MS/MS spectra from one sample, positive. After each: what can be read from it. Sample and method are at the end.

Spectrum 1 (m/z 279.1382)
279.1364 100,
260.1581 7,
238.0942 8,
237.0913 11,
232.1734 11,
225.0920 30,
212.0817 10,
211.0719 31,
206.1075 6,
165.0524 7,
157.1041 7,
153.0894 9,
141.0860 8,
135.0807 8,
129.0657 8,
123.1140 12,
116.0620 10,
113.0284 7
The ion is C19H19O2+. This scan alone may not settle the call. tR 3.3 min.

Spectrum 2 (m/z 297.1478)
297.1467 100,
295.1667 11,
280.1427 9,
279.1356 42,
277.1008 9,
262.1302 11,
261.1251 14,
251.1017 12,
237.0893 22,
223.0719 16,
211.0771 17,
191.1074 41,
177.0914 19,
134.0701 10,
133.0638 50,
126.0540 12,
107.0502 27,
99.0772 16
The ion is C19H21O3+. tR 3.0 min.

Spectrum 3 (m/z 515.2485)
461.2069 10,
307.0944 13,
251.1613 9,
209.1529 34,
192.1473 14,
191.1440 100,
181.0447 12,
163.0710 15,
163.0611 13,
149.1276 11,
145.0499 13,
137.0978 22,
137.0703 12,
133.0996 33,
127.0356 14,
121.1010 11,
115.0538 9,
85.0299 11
The ion is C25H39O11+. This scan alone may not settle the call. tR 3.2 min.

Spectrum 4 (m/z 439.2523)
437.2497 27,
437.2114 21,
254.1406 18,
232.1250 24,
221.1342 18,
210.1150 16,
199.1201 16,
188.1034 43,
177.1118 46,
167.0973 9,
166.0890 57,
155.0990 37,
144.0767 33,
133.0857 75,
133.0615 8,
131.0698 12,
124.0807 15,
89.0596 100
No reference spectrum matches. No confident formula. Low-mass fragments fit 133.0857 C6H13O3+, 131.0698 C6H11O3+, 89.0596 C4H9O2+. Possible markers: 133.0857 (polyethylene glycol unit), 89.0596 (polyethylene glycol unit). tR 3.1 min.

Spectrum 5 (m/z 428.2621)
426.2612 14,
391.6515 11,
348.1146 13,
309.2093 16,
221.1493 12,
199.1237 16,
181.0477 13 (C9H9O4+),
177.1125 46,
175.1314 14 (C9H19O3+),
171.0848 11,
155.1027 49,
146.0915 15,
133.0846 100 (C6H13O3+),
124.0798 17,
123.0800 18 (C8H11O+),
117.0907 12 (C6H13O2+),
89.0584 86 (C4H9O2+),
80.0537 20
Tentative composition C22H38NO7+. This scan alone may not settle the call. (p = 0.80). tR 3.2 min.

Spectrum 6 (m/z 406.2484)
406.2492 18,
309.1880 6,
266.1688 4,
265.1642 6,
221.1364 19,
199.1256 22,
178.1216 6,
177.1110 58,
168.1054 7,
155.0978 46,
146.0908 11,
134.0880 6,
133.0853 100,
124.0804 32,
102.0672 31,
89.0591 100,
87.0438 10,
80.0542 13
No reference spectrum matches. No confident formula. Low-mass fragments fit 133.0853 C6H13O3+, 89.0591 C4H9O2+, 87.0438 C4H7O2+. Possible markers: 133.0853 (polyethylene glycol unit), 89.0591 (polyethylene glycol unit). tR 3.1 min.

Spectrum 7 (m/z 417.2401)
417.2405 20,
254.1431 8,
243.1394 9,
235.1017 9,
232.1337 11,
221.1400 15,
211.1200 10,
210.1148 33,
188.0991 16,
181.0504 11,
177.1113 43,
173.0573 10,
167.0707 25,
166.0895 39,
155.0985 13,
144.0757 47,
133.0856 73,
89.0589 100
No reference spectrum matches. No confident formula. Low-mass fragments fit 144.0757 C5H10N3O2+, 133.0856 C6H13O3+, 89.0589 C4H9O2+. Possible markers: 133.0856 (polyethylene glycol unit), 89.0589 (polyethylene glycol unit). tR 3.1 min.

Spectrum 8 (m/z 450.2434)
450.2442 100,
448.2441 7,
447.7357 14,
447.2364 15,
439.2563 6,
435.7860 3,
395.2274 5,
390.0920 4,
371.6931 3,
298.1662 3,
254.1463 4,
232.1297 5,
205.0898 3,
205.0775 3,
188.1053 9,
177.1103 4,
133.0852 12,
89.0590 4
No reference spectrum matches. No confident formula. Low-mass fragments fit 133.0852 C6H13O3+, 89.0590 C4H9O2+. Possible markers: 133.0852 (polyethylene glycol unit), 89.0590 (polyethylene glycol unit). tR 3.1 min.

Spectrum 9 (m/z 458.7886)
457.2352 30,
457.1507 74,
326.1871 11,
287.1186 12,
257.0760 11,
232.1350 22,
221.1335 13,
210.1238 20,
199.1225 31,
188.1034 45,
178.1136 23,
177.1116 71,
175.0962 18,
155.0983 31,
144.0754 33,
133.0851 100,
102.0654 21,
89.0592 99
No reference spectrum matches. No confident formula. Low-mass fragments fit 144.0754 C5H10N3O2+, 133.0851 C6H13O3+, 102.0654 C3H8N3O+, 89.0592 C4H9O2+. Possible markers: 133.0851 (polyethylene glycol unit), 89.0592 (polyethylene glycol unit). tR 3.2 min.

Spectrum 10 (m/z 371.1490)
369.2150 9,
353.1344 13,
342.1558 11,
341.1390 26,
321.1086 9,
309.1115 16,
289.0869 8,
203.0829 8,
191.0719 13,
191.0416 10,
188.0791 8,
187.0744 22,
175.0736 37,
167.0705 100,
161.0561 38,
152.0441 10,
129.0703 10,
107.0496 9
Tentative composition C21H23O6+. This scan alone may not settle the call. tR 3.2 min.

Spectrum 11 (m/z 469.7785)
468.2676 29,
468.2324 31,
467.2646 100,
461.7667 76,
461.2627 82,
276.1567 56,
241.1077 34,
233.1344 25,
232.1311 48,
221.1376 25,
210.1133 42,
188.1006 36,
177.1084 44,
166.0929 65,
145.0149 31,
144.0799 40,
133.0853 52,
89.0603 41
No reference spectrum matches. No confident formula. Low-mass fragments fit 144.0799 C10H10N+, 133.0853 C6H13O3+. Possible markers: 133.0853 (polyethylene glycol unit). tR 3.2 min.

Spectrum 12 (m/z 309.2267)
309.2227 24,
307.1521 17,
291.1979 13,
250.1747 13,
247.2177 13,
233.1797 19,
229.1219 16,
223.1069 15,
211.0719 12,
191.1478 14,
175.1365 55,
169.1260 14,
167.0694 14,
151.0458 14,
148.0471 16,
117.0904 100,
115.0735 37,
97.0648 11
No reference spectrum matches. No confident formula. Low-mass fragments fit 117.0904 C6H13O2+, 97.0648 C6H9O+. tR 3.1 min.

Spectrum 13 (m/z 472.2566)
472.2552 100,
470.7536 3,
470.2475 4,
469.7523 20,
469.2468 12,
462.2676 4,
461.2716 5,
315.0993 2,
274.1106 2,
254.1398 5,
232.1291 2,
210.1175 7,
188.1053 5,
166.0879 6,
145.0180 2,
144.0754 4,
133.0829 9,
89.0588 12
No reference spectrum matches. No confident formula. Low-mass fragments fit 144.0754 C5H10N3O2+, 89.0588 C4H9O2+. Possible markers: 89.0588 (polyethylene glycol unit). tR 3.2 min.

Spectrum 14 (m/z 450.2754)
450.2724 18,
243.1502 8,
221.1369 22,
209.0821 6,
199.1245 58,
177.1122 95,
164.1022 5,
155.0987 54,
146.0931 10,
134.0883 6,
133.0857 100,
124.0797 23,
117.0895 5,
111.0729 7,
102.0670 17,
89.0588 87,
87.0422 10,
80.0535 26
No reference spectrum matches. No confident formula. Low-mass fragments fit 133.0857 C6H13O3+, 89.0588 C4H9O2+. Possible markers: 133.0857 (polyethylene glycol unit), 89.0588 (polyethylene glycol unit). tR 3.2 min.

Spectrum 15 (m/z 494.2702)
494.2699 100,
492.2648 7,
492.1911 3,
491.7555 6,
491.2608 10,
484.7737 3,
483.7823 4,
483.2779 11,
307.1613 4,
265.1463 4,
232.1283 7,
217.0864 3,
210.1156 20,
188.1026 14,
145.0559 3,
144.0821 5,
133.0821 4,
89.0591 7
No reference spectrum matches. No confident formula. Low-mass fragments fit 89.0591 C4H9O2+. Possible markers: 89.0591 (polyethylene glycol unit). tR 3.2 min.

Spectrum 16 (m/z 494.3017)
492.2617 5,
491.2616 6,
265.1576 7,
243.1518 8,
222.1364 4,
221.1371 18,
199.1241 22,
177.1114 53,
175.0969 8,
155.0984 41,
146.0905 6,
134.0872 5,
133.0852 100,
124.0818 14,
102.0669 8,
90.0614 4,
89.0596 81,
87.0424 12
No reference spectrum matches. No confident formula. Low-mass fragments fit 133.0852 C6H13O3+, 89.0596 C4H9O2+. Possible markers: 133.0852 (polyethylene glycol unit), 89.0596 (polyethylene glycol unit). tR 3.3 min.

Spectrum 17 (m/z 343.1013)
343.1013 20 (precursor),
341.1665 10,
325.0980 14,
316.1257 7,
237.0875 8,
226.1495 7,
201.1252 14,
199.0579 17,
183.1037 10,
181.0485 100 (C9H9O4+),
179.0738 7,
167.1021 8,
163.0745 13 (C10H11O2+),
147.0793 9 (C10H11O+),
113.0704 7,
97.0235 9,
85.0278 7 (C4H5O2+),
81.0241 7
The ion is C15H19O9+. This scan alone may not settle the call. (p = 0.92). tR 3.1 min.

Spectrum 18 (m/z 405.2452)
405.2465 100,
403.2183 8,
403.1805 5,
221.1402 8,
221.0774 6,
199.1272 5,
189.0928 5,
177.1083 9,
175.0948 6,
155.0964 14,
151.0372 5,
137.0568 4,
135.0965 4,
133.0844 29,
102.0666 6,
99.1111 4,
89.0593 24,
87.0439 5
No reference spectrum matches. No confident formula. Low-mass fragments fit 89.0593 C4H9O2+, 87.0439 C4H7O2+. Possible markers: 89.0593 (polyethylene glycol unit). tR 3.1 min.

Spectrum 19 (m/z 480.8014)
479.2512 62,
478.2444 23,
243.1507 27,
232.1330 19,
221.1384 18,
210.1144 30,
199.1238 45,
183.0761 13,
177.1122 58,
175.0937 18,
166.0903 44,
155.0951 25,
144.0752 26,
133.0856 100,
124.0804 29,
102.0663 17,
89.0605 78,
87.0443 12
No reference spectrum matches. No confident formula. Low-mass fragments fit 133.0856 C6H13O3+, 87.0443 C4H7O2+. Possible markers: 133.0856 (polyethylene glycol unit). tR 3.2 min.

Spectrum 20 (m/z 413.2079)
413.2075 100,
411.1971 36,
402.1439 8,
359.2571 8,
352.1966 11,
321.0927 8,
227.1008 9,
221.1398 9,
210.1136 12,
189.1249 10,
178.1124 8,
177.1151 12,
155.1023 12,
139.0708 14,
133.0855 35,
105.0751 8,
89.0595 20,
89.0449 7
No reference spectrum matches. No confident formula. Low-mass fragments fit 133.0855 C6H13O3+, 89.0595 C4H9O2+. Possible markers: 133.0855 (polyethylene glycol unit), 89.0595 (polyethylene glycol unit). tR 3.1 min.

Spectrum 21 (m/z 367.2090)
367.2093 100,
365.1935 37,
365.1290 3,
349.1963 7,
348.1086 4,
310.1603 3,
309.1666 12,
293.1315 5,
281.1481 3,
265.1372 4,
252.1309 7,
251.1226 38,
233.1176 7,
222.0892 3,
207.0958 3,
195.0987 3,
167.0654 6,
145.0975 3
Tentative composition C18H32NaO6+. tR 3.2 min.

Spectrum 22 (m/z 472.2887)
469.2820 6,
321.1207 6,
307.1822 6,
267.1611 6,
221.1369 34 (C10H21O5+),
199.1255 15,
177.1130 53 (C11H15NO+•),
175.1006 7,
155.0959 31,
137.0612 6,
133.0859 100 (C6H13O3+),
131.0680 5,
124.0803 16,
117.0906 5 (C6H13O2+),
115.0734 6,
102.0682 14,
89.0600 47 (C4H9O2+),
80.0540 19
Tentative composition C24H42NO8+. This scan alone may not settle the call. (p = 0.72). tR 3.2 min.

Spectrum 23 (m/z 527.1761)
343.1035 18,
325.0906 6 (C15H17O8+),
207.0964 3,
199.0605 8,
186.0852 3,
185.0806 24 (C9H13O4+),
182.0521 12,
181.0491 100 (C9H9O4+),
165.0917 2,
155.0707 2,
154.0608 3,
153.0542 6 (C8H9O3+),
140.0476 2,
137.0961 2
The ion is C24H31O13+. This scan alone may not settle the call. (p = 0.92). tR 3.1 min.
Candidates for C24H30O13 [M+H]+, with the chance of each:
- 0.17 COc1cc(C(=O)OCC2OC(Oc3cc(OC)c(OC)c(OC)c3)C(O)C(O)C2O)cc(OC)c1O
- 0.83 none of these

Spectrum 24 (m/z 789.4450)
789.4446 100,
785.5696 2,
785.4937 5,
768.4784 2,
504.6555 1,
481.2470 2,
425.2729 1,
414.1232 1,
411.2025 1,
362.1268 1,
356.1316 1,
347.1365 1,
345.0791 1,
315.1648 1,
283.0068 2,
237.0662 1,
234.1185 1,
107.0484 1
Tentative composition C34H70NaO18+. Another ion of the same compound would help confirm this. tR 3.0 min.

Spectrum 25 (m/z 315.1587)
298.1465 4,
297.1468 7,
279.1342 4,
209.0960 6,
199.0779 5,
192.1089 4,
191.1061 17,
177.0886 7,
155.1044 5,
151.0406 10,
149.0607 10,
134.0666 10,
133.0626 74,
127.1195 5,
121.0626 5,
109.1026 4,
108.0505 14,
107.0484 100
The ion is C19H23O4+. This scan alone may not settle the call. tR 3.1 min.
